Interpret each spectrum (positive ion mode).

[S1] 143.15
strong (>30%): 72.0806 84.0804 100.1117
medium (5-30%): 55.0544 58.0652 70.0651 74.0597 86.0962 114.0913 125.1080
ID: Unknown. RT = 582 s

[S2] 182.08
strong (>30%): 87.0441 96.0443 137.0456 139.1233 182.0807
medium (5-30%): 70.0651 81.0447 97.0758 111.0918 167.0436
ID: Fragments with one fitting formula: 137.0456 C5H5N4O+, 96.0443 C5H6NO+, 87.0441 C4H7O2+, 70.0651 C4H8N+. Possible markers: 70.0651 (proline immonium). RT = 582 s

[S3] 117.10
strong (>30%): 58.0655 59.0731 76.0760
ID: No confident match or formula. RT = 582 s

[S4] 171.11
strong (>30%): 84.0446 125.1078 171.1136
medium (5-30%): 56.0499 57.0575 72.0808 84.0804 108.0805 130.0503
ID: Fragments with one fitting formula: 72.0808 C4H10N+. RT = 580 s

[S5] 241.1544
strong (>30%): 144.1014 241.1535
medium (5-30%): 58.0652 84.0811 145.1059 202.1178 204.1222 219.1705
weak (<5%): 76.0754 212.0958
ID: Fragments with one fitting formula: 144.1014 C7H14NO2+, 84.0811 C5H10N+, 58.0652 C3H8N+. RT = 581 s

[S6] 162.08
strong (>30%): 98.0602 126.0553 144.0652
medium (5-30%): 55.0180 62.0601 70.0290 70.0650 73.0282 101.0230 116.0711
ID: Fragments with one fitting formula: 70.0650 C4H8N+. RT = 581 s

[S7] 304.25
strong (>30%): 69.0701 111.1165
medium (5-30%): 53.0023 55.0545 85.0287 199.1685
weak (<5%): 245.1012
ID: Fragments with one fitting formula: 111.1165 C8H15+, 85.0287 C4H5O2+, 69.0701 C5H9+, 55.0545 C4H7+. RT = 581 s

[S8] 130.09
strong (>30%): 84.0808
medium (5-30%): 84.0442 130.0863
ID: Unknown. RT = 579 s

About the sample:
Organism: Homo sapiens
Mass spectrometer: Q Exactive
This injection: extract: chloroform/methanol/water (1:3:1); material: urine; smoking: NonSmoker; clinical group: resistant hypertension patients; method: pHILIC, Q Exactive, positive mode MS/MS
Study: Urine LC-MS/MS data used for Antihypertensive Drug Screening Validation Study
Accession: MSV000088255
